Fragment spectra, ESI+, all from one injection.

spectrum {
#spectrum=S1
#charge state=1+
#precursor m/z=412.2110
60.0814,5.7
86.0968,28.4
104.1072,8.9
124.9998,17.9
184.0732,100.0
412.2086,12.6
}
Assigned ions: 184.0732 C5H15NO4P+, 86.0968 C5H12N+. Tentatively the lipid LPC 9:1;O (C17H34NO8P, [M+H]+). Confidence 0.75. It comes off at 2.2 min.

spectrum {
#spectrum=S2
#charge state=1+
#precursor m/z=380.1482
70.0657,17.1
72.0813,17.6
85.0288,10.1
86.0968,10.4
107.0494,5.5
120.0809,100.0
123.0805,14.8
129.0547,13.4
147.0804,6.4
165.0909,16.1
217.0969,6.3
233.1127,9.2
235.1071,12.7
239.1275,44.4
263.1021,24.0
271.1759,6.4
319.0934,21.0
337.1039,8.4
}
By mass alone: 120.0809 C8H10N+, 72.0813 C4H10N+, 70.0657 C4H8N+. Possible markers: 120.0809 (phenylalanine immonium), 70.0657 (proline immonium). Ranked ion formulas (unconfirmed): C14H26N3O7S+ 0.08. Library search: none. It comes off at 2.2 min.

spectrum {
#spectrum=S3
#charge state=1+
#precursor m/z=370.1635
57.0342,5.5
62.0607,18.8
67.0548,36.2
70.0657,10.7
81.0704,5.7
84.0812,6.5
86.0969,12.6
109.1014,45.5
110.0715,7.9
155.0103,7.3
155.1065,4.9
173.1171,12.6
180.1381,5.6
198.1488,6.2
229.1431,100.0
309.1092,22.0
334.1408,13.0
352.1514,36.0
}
Main product ions: 352.1514 C14H27NO7P+, 229.1431 C12H21O4+, 109.1014 C8H13+, 67.0548 C5H7+. Tentatively the lipid LPE 9:1;O (C14H28NO8P, [M+H]+). Confidence 0.94. It comes off at 2.3 min.

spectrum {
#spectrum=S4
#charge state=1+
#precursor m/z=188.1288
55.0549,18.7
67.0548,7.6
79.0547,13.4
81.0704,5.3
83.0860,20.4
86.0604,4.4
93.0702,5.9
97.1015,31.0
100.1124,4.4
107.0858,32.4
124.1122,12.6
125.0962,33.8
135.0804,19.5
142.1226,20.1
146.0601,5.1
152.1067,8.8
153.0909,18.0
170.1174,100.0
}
[M+H]+ of C9H17NO3; best candidate, uncertain: 9-amino-9-oxononanoic acid, NC(=O)CCCCCCCC(=O)O. Confidence 0.52. It comes off at 2.3 min.
Candidates for C9H17NO3 [M+H]+, with the chance of each: 9-amino-9-oxononanoic acid, NC(=O)CCCCCCCC(=O)O (52%); 8-amino-7-oxononanoic acid, CC(N)C(=O)CCCCCC(=O)O (7%); 8-amino-2-methyl-8-oxooctanoic acid, CC(CCCCCC(N)=O)C(=O)O (5%); something else (36%)

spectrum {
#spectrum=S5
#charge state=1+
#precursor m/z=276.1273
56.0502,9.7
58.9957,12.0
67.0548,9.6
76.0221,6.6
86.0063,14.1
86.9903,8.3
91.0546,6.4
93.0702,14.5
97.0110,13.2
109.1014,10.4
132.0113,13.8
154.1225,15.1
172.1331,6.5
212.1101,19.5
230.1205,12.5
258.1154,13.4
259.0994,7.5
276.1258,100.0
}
Assigned ions: 212.1101 C11H18NOS+, 154.1225 C9H16NO+, 93.0702 C7H9+. [M+H]+ of C12H21NO4S; best candidate, uncertain: 2-(7-carboxyheptyl)-1,3-thiazolidine-4-carboxylic acid, O=C(O)CCCCCCCC1NC(C(=O)O)CS1. Confidence 0.68. It comes off at 2.3 min.
Candidates for C12H21NO4S [M+H]+, with the chance of each: 2-(7-carboxyheptyl)-1,3-thiazolidine-4-carboxylic acid, O=C(O)CCCCCCCC1NC(C(=O)O)CS1 (68%); something else (32%)

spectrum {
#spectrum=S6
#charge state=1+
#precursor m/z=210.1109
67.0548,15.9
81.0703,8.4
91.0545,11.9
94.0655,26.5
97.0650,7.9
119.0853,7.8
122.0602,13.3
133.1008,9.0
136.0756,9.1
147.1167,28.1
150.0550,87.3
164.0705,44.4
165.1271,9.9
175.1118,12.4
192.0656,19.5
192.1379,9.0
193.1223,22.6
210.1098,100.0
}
Mass differences fit C2H6O to 164.0705. Tentative composition C9H17NNaO3+. This ion alone may not settle the call. Some main peaks are unassigned, so the spectrum may be mixed. It comes off at 2.3 min.

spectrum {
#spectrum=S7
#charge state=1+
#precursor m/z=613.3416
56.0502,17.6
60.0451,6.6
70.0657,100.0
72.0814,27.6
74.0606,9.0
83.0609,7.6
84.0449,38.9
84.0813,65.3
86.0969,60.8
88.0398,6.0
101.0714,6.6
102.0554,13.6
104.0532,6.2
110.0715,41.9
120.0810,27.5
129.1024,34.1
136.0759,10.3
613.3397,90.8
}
By mass alone: 86.0969 C5H12N+, 84.0813 C5H10N+, 70.0657 C4H8N+. Possible markers: 86.0969 (leucine or isoleucine immonium), 84.0813 (lysine or pipecolate immonium), 70.0657 (proline immonium). Formula: undetermined. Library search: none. It comes off at 2.3 min.

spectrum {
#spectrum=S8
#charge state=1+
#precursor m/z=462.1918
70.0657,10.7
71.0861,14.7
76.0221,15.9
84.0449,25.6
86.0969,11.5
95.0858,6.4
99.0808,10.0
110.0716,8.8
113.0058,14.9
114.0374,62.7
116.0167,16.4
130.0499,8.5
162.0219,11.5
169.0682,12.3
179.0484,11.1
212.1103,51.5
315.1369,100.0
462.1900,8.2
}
Tentative composition C19H32N3O8S+. Confidence 0.66. It comes off at 2.3 min.

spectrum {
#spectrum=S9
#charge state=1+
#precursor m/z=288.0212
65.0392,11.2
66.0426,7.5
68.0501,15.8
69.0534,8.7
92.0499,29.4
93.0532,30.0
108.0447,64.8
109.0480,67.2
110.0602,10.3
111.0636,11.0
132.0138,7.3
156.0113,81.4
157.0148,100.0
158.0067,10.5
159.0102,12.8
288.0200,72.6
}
Tentative composition C10H11ClN3O3S+. A better scan would help confirm this. Confidence 0.85. It comes off at 2.4 min.

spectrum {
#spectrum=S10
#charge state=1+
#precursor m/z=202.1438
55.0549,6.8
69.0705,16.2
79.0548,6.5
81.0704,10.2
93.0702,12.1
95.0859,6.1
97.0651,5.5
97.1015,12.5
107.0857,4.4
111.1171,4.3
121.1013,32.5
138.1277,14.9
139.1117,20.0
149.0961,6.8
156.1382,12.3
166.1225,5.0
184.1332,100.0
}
Mass differences fit H2O to 184.1332, CH2O2 to 156.1382, CH2O2 + H2O to 138.1277. Fragments: 184.1332 C10H18NO2+, 139.1117 C9H15O+, 138.1277 C9H16N+, 121.1013 C9H13+, 97.1015 C7H13+, 69.0705 C5H9+. [M+H]+ of C10H19NO3; best candidate, uncertain: 10-amino-10-oxodecanoic acid, NC(=O)CCCCCCCCC(=O)O. Confidence 0.61. It comes off at 2.4 min.
Candidates for C10H19NO3 [M+H]+, with the chance of each: 10-amino-10-oxodecanoic acid, NC(=O)CCCCCCCCC(=O)O (61%); 8-amino-3,6-dimethyl-8-oxooctanoic acid, CC(CCC(C)CC(=O)O)CC(N)=O (8%); something else (31%)

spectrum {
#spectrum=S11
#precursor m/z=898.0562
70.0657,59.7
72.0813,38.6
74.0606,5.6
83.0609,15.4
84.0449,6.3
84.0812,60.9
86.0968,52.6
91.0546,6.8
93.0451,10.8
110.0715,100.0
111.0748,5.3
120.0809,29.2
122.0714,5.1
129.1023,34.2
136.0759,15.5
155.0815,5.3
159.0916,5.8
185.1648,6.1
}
By mass alone: 86.0968 C5H12N+, 84.0812 C5H10N+, 70.0657 C4H8N+. Possible markers: 86.0968 (leucine or isoleucine immonium), 84.0812 (lysine or pipecolate immonium), 70.0657 (proline immonium). Formula: undetermined. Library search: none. It comes off at 2.4 min.

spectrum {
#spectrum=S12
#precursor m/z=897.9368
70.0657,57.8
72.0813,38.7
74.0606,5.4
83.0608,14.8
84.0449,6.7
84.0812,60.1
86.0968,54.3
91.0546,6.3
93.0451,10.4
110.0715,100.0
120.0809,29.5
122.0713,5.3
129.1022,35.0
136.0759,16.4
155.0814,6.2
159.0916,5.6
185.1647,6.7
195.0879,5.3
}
By mass alone: 86.0968 C5H12N+, 84.0812 C5H10N+, 70.0657 C4H8N+. Possible markers: 86.0968 (leucine or isoleucine immonium), 84.0812 (lysine or pipecolate immonium), 70.0657 (proline immonium). Formula: undetermined. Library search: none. It comes off at 2.4 min.

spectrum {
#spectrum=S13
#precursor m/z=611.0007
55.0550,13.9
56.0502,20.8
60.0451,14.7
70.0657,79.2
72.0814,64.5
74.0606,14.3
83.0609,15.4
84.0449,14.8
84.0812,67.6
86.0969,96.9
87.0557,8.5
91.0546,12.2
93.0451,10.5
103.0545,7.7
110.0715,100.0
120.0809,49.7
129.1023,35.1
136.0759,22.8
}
By mass alone: 86.0969 C5H12N+, 84.0812 C5H10N+, 70.0657 C4H8N+. Possible markers: 86.0969 (leucine or isoleucine immonium), 84.0812 (lysine or pipecolate immonium), 70.0657 (proline immonium). Formula: undetermined. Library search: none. It comes off at 2.4 min.

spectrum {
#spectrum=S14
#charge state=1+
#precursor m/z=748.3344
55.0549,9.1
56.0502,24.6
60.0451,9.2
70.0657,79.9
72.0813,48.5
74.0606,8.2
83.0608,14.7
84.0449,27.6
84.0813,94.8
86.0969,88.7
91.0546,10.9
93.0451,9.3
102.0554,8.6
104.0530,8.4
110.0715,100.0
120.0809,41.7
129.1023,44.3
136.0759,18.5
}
By mass alone: 86.0969 C5H12N+, 84.0813 C5H10N+, 70.0657 C4H8N+. Possible markers: 86.0969 (leucine or isoleucine immonium), 84.0813 (lysine or pipecolate immonium), 70.0657 (proline immonium). Ranked ion formulas (unconfirmed): C30H50N7O15+ 0.26. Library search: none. It comes off at 2.5 min.

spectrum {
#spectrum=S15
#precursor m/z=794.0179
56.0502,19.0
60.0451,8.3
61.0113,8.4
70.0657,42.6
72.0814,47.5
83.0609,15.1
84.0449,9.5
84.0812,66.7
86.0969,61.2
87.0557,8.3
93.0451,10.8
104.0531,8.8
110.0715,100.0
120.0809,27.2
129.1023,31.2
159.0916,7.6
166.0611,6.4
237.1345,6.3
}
By mass alone: 86.0969 C5H12N+, 84.0812 C5H10N+, 72.0814 C4H10N+. Possible markers: 86.0969 (leucine or isoleucine immonium), 84.0812 (lysine or pipecolate immonium). Formula: undetermined. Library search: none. It comes off at 2.5 min.

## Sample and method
Sample origin: Golden Syrian hamster
Mass spectrometer: Q Exactive Plus
Run details: health: uninfected; method: C8 column, positive mode, Q Exactive Plus; treatment: antibiotics; material: spleen
Data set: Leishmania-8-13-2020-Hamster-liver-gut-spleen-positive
